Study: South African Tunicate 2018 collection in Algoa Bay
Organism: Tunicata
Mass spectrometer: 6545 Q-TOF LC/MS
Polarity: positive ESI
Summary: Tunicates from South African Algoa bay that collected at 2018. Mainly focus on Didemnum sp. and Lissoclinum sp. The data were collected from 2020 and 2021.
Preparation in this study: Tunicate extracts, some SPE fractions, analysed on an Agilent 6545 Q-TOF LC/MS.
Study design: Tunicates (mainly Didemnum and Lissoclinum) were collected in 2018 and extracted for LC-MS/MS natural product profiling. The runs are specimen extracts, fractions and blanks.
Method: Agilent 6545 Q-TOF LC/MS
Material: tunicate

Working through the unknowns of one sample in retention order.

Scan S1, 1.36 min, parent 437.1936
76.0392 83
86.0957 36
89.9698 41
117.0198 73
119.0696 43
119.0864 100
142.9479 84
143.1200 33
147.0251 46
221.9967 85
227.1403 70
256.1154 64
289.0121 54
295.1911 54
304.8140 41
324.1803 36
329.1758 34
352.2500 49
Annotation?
Small ions: 119.0696 C5H11O3+, 86.0957 C5H12N+, 76.0392 C2H6NO2+. Often a marker: 86.0957 (leucine or isoleucine immonium); isomers are possible.

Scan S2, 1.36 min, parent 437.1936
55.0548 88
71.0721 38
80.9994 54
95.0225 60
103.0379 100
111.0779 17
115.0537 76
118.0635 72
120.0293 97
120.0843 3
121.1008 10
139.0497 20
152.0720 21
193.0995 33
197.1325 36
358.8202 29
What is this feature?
Tentative composition C24H30NaO6+. This scan alone may not settle the call.

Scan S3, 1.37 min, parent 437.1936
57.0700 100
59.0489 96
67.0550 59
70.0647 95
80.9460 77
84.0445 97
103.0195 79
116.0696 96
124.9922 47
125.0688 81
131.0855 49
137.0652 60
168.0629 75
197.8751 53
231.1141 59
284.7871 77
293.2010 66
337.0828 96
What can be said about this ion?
Small ions: 131.0855 C10H11+, 116.0696 C5H10NO2+, 84.0445 C4H6NO+, 70.0647 C4H8N+, 67.0550 C5H7+, 59.0489 C3H7O+, 57.0700 C4H9+. Often a marker: 84.0445 (glutamate or glutamine fragment), 70.0647 (proline immonium); isomers are possible.

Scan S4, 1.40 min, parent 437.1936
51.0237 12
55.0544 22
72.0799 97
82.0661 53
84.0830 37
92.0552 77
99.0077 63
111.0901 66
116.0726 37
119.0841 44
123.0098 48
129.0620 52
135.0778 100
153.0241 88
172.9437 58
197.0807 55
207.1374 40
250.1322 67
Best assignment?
Tentative composition C24H30NaO6+. This scan alone may not settle the call. Much of the strong signal is not assigned to this ion.

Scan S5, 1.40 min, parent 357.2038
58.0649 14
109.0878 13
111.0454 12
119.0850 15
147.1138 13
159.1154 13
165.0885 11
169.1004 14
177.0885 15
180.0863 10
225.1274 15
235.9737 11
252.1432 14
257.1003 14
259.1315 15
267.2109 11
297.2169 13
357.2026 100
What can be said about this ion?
C20H30NaO4+; most likely C20H30O4 as [M+Na]+. No structure assigned.

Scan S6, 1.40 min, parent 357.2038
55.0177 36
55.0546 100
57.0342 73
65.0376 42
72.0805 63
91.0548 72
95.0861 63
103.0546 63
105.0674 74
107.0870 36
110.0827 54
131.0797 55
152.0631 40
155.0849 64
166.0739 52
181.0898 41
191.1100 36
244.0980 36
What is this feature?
C20H30NaO4+; most likely C20H30O4 as [M+Na]+. No structure assigned.
Assigned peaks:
- 155.0849: C12H11+
- 103.0546: C8H7+
- 95.0861: C7H11+
- 91.0548: C7H7+
- 65.0376: C5H5+
- 57.0342: C3H5O+
- 55.0546: C4H7+
- 55.0177: C3H3O+

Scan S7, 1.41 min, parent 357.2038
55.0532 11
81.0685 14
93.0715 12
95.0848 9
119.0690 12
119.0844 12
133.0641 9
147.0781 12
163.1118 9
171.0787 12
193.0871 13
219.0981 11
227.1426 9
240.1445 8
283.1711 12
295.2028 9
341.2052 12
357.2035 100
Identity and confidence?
Tentative composition C20H30NaO4+.

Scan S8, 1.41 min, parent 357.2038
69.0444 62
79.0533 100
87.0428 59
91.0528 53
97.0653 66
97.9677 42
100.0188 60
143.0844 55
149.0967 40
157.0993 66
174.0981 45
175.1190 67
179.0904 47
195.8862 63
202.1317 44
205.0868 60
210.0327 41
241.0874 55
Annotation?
Tentative composition C20H30NaO4+. Much of the strong signal is not assigned to this ion.

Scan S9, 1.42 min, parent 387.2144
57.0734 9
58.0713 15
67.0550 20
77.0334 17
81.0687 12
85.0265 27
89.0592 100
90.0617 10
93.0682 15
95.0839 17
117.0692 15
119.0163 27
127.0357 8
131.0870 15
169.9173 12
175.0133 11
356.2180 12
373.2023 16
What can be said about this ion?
Tentative composition C21H32NaO5+.
Assigned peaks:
- 127.0357: C4H8NaO3+
- 117.0692: C9H9+
- 85.0265: C2H6NaO2+
- 67.0550: C5H7+

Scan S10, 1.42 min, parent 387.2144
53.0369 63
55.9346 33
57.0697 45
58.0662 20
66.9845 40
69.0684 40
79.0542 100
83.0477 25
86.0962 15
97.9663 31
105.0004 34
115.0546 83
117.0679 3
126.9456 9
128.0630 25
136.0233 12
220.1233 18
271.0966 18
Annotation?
Small ions: 115.0546 C9H7+, 86.0962 C5H12N+, 79.0542 C6H7+, 57.0697 C4H9+.

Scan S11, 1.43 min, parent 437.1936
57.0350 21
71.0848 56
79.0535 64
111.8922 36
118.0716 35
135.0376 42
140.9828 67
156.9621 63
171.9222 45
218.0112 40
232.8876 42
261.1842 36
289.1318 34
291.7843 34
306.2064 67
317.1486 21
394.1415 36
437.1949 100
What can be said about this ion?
Tentative composition C24H30NaO6+. This scan alone may not settle the call.

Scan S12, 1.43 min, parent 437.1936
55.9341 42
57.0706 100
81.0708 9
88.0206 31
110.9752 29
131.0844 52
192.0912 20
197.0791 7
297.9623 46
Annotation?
Tentative composition C24H30NaO6+. This scan alone may not settle the call.

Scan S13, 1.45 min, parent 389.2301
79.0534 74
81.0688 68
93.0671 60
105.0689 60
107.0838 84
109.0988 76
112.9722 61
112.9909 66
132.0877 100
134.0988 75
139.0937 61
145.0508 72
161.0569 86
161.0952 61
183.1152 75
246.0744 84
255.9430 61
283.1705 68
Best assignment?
Tentative composition C21H34NaO5+.

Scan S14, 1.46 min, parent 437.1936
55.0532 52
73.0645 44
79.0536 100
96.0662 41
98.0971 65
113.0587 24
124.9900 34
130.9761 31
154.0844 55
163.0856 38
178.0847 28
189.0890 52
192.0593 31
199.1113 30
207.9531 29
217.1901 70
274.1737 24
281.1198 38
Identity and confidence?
Tentative composition C24H30NaO6+. This scan alone may not settle the call.

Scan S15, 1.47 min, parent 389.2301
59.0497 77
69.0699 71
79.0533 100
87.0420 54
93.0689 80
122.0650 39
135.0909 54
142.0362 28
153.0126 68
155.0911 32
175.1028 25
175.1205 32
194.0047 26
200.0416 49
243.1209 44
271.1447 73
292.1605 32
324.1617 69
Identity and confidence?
Tentative composition C21H34NaO5+.

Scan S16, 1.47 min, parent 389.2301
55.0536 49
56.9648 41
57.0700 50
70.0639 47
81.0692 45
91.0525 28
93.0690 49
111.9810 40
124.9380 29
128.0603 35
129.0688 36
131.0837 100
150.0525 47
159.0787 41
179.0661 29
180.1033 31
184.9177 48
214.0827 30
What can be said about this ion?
Small ions: 93.0690 C7H9+, 81.0692 C6H9+, 57.0700 C4H9+, 55.0536 C4H7+.

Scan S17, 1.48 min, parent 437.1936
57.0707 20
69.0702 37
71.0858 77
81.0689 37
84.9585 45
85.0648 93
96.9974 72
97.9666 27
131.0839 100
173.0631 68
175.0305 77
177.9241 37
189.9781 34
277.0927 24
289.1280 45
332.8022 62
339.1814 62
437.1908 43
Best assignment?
Tentative composition C24H30NaO6+. This scan alone may not settle the call. Much of the strong signal is not assigned to this ion.

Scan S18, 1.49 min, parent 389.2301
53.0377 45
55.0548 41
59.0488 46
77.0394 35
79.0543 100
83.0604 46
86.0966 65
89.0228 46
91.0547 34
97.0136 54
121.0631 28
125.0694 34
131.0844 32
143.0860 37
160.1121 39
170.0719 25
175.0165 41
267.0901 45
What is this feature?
Small ions: 160.1121 C11H14N+, 143.0860 C11H11+, 91.0547 C7H7+, 89.0228 C3H5O3+, 86.0966 C5H12N+, 83.0604 C4H7N2+, 79.0543 C6H7+, 77.0394 C6H5+, 59.0488 C3H7O+, 55.0548 C4H7+, 53.0377 C4H5+. Often a marker: 91.0547 (benzyl or tropylium), 86.0966 (leucine or isoleucine immonium); isomers are possible.

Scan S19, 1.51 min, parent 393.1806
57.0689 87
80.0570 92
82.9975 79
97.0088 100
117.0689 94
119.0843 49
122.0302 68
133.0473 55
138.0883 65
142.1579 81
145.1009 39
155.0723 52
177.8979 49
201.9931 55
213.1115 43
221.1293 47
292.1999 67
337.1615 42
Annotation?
Tentative composition C20H31ClNaO4+. This scan alone may not settle the call. Much of the strong signal is not assigned to this ion.

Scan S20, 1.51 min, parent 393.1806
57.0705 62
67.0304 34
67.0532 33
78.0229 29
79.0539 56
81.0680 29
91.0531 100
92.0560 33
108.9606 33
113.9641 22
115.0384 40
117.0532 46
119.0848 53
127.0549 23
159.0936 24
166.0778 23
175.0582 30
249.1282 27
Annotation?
Tentative composition C20H31ClNaO4+. This scan alone may not settle the call.

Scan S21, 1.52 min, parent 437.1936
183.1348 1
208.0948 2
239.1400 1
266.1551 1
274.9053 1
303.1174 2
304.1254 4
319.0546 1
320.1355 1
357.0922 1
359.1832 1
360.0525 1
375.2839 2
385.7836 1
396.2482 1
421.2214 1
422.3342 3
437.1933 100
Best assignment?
Tentative composition C24H30NaO6+. This scan alone may not settle the call.

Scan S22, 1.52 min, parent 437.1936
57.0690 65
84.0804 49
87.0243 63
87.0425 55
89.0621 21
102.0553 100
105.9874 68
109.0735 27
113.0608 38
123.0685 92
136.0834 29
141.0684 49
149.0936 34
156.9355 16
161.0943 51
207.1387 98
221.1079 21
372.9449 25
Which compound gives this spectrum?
Small ions: 102.0553 C4H8NO2+, 84.0804 C5H10N+, 57.0690 C4H9+. Often a marker: 84.0804 (lysine or pipecolate immonium); isomers are possible.

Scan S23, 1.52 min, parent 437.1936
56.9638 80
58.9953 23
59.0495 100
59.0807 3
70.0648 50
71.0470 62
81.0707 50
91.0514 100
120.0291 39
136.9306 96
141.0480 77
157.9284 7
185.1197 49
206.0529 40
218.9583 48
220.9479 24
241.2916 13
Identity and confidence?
Small ions: 81.0707 C6H9+, 70.0648 C4H8N+, 59.0495 C3H7O+. Often a marker: 70.0648 (proline immonium); isomers are possible.

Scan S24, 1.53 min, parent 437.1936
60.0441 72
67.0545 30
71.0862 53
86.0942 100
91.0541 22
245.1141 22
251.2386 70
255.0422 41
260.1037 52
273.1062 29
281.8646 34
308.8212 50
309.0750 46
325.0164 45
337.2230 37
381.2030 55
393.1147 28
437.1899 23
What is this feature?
Tentative composition C24H30NaO6+. This scan alone may not settle the call. Much of the strong signal is not assigned to this ion.

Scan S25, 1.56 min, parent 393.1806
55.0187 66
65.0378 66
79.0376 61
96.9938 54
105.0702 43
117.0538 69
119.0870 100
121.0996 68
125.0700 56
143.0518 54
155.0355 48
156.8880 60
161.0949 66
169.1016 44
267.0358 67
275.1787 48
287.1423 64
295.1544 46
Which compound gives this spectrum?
Tentative composition C20H31ClNaO4+. This scan alone may not settle the call.
